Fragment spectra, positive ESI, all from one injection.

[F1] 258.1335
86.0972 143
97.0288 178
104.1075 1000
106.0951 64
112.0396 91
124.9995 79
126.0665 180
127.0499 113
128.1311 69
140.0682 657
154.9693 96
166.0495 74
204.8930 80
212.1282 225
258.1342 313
Ion formula C12H20NO5+; adduct and structure open. Likely class: Carboxylic acids and derivatives. This scan alone may not settle the call. Confidence 0.97. RT = 0.5 min

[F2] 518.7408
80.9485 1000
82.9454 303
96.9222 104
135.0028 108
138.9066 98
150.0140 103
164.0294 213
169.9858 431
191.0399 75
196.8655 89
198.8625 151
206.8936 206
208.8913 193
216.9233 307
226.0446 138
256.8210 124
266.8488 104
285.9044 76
Reads as inorganic or metal-containing ion. Confidence 0.80. RT = 0.3 min

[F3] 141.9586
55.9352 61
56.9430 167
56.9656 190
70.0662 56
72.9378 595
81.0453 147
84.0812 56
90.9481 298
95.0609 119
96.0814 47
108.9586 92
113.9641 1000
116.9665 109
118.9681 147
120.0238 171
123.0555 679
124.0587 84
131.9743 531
Probably not a sample metabolite as such: iron adduct ion, FeC3H4NO2+. Confidence 0.97. RT = 0.5 min

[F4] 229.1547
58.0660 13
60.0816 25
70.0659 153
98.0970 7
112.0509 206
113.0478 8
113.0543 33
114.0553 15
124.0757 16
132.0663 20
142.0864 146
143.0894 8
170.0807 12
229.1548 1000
Ion formula probably C11H21N2O3+. Confidence 0.83. RT = 0.4 min

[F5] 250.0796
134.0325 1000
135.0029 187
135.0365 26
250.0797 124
[M+Na]+ of C9H13N3O4; a weak lead is Deoxycytidine, N=c1ccn(C2CC(O)C(CO)O2)c(O)n1 or something close to it. Confidence 0.56. RT = 0.3 min.
Chance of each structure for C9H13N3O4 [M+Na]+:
- Deoxycytidine, N=c1ccn(C2CC(O)C(CO)O2)c(O)n1 (0.49)
- something else (0.51)

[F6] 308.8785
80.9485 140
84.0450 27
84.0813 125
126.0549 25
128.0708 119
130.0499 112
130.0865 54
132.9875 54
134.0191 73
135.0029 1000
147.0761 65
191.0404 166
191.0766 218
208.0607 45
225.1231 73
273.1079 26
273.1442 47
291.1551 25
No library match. No formula scored well. Low-mass fragments fit 84.0813 C5H10N+. RT = 0.3 min

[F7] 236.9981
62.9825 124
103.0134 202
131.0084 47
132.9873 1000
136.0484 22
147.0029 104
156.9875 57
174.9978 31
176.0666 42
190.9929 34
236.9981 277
Reads as inorganic or metal-containing ion. This scan alone may not settle the call. Confidence 0.78. RT = 0.4 min

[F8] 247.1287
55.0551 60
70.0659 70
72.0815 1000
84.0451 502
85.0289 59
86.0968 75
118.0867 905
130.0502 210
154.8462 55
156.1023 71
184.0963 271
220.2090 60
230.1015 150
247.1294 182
[M+H]+ of C10H18N2O5, probably gamma-glutamylvaline, CC(C)C(NC(=O)CCC(N)C(=O)O)C(=O)O. Likely class: Carboxylic acids and derivatives. Confidence 0.71. RT = 0.5 min.
Chance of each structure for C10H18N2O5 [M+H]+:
- gamma-glutamylvaline, CC(C)C(NC(=O)CCC(N)C(=O)O)C(=O)O (0.71)
- 2-amino-5-[[(1S)-1-carboxybutyl]amino]-5-oxopentanoic acid, CCCC(NC(=O)CCC(N)C(=O)O)C(=O)O (0.04)
- something else (0.25)

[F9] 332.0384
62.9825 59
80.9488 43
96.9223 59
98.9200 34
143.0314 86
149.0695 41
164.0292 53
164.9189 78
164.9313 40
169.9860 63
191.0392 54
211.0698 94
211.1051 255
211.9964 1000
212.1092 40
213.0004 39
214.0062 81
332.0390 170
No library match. Candidate ion formulas, none certain: C9H19NO6PS2+ 0.13. RT = 0.3 min

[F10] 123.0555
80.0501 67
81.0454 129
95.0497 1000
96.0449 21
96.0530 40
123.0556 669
Main product ions: 81.0454 C4H5N2+, 80.0501 C5H6N+. Ion formula C6H7N2O+; adduct and structure open. RT = 0.4 min

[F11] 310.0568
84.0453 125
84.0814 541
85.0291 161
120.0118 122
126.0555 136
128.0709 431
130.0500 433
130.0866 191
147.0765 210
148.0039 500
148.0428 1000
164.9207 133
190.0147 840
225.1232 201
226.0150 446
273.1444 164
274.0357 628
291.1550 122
Ion formula probably C8H17NNaO8S+. The call may need more than this one scan. Confidence 0.60. RT = 0.4 min.
Chance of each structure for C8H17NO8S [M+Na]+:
- O=CC(NCCS(=O)(=O)O)C(O)C(O)C(O)CO (in silico) (0.10)
- something else (0.90)

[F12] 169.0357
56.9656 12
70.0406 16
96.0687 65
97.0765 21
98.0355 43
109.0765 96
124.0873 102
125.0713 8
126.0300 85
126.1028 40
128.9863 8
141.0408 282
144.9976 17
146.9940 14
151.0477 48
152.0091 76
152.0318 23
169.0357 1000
[M+H]+ of C5H4N4O3, probably Uric acid, O=c1[nH]c(=O)c2[nH]c(O)nc2[nH]1. Likely class: Imidazopyrimidines. Confidence 0.85. RT = 0.4 min.
Chance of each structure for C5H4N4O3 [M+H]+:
- Uric acid, O=c1[nH]c(=O)c2[nH]c(O)nc2[nH]1 (0.85)
- 2,4-dihydro-1H-pyrazolo[4,3-d]pyrimidine-3,5,7-trione, O=c1[nH]c(=O)c2[nH][nH]c(=O)c2[nH]1 (0.04)
- something else (0.11)

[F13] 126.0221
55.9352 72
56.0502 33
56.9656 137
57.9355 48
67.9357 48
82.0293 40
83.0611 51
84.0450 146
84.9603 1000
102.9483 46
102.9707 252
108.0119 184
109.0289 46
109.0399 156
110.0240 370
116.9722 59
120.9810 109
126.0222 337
[M+H]+ of C2H7NO3S, probably Taurine, NCCS(=O)(=O)O. Much of the strong signal is not assigned to this ion. RT = 0.5 min

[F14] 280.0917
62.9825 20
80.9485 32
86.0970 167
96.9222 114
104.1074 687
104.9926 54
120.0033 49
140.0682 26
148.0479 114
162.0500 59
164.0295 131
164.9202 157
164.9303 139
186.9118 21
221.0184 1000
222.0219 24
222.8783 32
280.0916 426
Assigned ions: 221.0184 C5H11NaO6P+, 104.1074 C5H14NO+. [M+Na]+ of C8H20NO6P, probably Glycero-3-phosphocholine, C[N+](C)(C)CCOP(=O)([O-])OCC(O)CO. Likely class: Glycerophospholipids. Confidence 0.86. RT = 0.3 min.
Chance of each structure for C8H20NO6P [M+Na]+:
- Glycero-3-phosphocholine, C[N+](C)(C)CCOP(=O)([O-])OCC(O)CO (0.86)
- beta-glycerylphosphocholine, C[N+](C)(C)CCOP(=O)([O-])OC(CO)CO (0.03)
- something else (0.11)

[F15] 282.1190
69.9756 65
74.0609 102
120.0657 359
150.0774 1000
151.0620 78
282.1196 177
Ion formula probably C11H16N5O4+. Confidence 0.51. RT = 0.5 min

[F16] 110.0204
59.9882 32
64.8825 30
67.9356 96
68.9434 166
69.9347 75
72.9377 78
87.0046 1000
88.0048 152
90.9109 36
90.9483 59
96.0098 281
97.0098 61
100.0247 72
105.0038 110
Probably not a sample metabolite as such: magnesium adduct ion, MgC2H4N3O+. This scan alone may not settle the call. Confidence 0.90. RT = 0.2 min

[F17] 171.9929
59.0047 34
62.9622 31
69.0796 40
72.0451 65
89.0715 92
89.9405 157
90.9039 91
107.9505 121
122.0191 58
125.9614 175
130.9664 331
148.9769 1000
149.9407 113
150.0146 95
Reads as inorganic or metal-containing ion. Confidence 0.80. RT = 0.1 min

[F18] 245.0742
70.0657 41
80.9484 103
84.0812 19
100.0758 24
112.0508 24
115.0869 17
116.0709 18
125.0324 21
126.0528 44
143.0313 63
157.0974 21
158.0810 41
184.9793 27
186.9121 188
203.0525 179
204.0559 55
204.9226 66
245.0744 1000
Main product ions: 203.0525 C6H12NaO6+, 143.0313 C4H8NaO4+, 126.0528 C4H9NNaO2+. Likely formula C7H14N2O6 ([M+Na]+, ion C7H14N2NaO6+). RT = 0.3 min

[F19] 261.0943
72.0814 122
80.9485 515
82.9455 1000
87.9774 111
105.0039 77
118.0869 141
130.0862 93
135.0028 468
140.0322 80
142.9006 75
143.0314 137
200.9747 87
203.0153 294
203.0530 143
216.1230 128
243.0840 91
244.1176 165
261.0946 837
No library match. No formula scored well. Low-mass fragments fit 130.0862 C6H12NO2+. RT = 0.3 min

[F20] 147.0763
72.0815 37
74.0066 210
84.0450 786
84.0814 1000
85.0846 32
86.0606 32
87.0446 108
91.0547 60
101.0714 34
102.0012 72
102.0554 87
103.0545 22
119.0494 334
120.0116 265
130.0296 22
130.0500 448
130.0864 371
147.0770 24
Peaks explained: 130.0500 C5H8NO3+, 102.0554 C4H8NO2+, 87.0446 C4H7O2+, 84.0450 C4H6NO+. [M+H]+ of C5H10N2O3, probably Glutamine, NC(=O)CCC(N)C(=O)O. RT = 0.3 min

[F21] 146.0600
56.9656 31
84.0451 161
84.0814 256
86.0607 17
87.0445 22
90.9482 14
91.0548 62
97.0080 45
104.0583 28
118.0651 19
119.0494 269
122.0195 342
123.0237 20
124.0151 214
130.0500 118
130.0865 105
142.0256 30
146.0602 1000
Ion formula C9H8NO+; adduct and structure open. This scan alone may not settle the call. RT = 0.5 min

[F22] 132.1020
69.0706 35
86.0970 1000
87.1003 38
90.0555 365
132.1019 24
[M+H]+ of C6H13NO2; a weak lead is Leucine, CC(C)CC(N)C(=O)O or something close to it. Likely class: Carboxylic acids and derivatives. Confidence 0.56. RT = 0.4 min.
Chance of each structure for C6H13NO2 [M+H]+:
- Leucine, CC(C)CC(N)C(=O)O (0.56)
- Isoleucine, CCC(C)C(N)C(=O)O (0.06)
- something else (0.38)

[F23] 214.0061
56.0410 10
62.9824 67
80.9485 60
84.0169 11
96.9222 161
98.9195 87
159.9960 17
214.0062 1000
Reads as inorganic or metal-containing ion. Confidence 0.80. RT = 0.3 min

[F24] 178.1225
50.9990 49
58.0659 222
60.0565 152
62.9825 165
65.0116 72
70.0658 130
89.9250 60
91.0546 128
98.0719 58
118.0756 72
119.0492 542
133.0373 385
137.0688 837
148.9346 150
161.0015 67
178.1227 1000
Ion formula probably C11H16NO+. RT = 0.2 min

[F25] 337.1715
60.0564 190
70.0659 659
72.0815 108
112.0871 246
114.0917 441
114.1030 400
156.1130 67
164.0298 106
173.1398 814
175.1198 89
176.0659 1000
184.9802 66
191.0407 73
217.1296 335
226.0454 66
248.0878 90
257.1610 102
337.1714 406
Likely formula C12H24N4O7 ([M+H]+, ion C12H25N4O7+). This scan alone may not settle the call. Confidence 0.92. RT = 0.4 min.
Chance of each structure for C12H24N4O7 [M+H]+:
- N2-Fructopyranosylarginine, N=C(N)NCCCC(NCC1(O)OCC(O)C(O)C1O)C(=O)O (0.09)
- NC(N)=NCCCC(NCC(=O)C(O)C(O)C(O)CO)C(=O)O (0.05)
- NC(N)=NCCCC(NC1C(O)OC(CO)C(O)C1O)C(=O)O (0.03)
- something else (0.83)

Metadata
Organism or sample type: Rattus norvegicus
Mass spectrometer: Q Exactive
This injection: extract: methanol-water methanol-water (4:1); sleep: sleep deprivation; material: blood plasma; time: time point 4; latitude and longitude as deposited: 42.06 N, 87.67 W; method: C18 reverse phase, positive mode, Q Exactive; treatment: prebiotic diet (GOS and polydextrose); strain: Sprague Dawley
Project: ONR Primary - Stool and Plasma
